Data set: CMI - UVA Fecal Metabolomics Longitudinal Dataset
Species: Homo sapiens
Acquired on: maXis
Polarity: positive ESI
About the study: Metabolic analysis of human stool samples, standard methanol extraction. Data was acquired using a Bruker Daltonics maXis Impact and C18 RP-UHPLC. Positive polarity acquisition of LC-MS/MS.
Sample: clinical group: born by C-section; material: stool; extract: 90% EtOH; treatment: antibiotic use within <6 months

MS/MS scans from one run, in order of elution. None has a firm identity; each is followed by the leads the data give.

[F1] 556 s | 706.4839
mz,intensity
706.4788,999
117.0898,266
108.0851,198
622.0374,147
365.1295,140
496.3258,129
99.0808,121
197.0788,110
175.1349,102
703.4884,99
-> Formula: undetermined. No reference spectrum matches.

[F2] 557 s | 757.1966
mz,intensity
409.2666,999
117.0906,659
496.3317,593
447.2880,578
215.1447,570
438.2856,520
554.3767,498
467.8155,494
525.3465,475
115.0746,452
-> Fragments with one fitting formula: 117.0906 C6H13O2+, 115.0746 C6H11O2+. Formula: undetermined. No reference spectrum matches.

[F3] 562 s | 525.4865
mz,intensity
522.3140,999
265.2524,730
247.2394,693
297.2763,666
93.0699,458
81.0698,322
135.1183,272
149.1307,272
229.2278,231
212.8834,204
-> Fragments with one fitting formula: 93.0699 C7H9+, 81.0698 C6H9+. Formula: undetermined. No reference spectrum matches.

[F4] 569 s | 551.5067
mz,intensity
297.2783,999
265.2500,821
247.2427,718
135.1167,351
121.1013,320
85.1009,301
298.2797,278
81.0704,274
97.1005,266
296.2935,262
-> Fragments with one fitting formula: 135.1167 C10H15+, 121.1013 C9H13+, 97.1005 C7H13+, 85.1009 C6H13+. Formula: undetermined. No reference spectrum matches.

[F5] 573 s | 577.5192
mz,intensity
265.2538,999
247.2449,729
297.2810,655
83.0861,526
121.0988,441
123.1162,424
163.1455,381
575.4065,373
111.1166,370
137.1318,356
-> Composition C37H69O4+; not identified further.

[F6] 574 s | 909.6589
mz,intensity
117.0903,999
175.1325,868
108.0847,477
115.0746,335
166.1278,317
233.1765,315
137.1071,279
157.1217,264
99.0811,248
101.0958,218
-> Fragments with one fitting formula: 157.1217 C9H17O2+, 137.1071 C8H13N2+, 117.0903 C6H13O2+, 115.0746 C6H11O2+, 101.0958 C6H13O+. Formula: undetermined. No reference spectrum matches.

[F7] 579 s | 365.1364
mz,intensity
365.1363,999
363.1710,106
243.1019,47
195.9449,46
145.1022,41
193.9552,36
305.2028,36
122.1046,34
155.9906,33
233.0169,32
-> Ion formula probably C20H22NaO5+. This scan alone may not settle the call.

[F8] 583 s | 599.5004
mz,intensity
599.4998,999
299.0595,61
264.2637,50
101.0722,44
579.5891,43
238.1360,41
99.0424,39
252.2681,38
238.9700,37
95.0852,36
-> Ion formula probably C37H68NaO4+. This ion alone may not settle the call.

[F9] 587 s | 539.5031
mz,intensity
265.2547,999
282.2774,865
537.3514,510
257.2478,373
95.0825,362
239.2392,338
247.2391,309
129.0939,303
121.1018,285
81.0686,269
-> Ion formula probably C34H67O4+. Much of the strong signal is not assigned to this ion.

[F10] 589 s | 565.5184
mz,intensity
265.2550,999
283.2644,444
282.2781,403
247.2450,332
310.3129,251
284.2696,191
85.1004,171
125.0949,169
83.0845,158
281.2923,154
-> Ion formula probably C36H69O4+.

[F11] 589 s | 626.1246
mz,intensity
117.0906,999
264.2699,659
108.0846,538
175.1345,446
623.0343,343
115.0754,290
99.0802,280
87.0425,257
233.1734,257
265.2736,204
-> Fragments with one fitting formula: 117.0906 C6H13O2+, 115.0754 C6H11O2+, 99.0802 C6H11O+. Formula: undetermined. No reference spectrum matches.
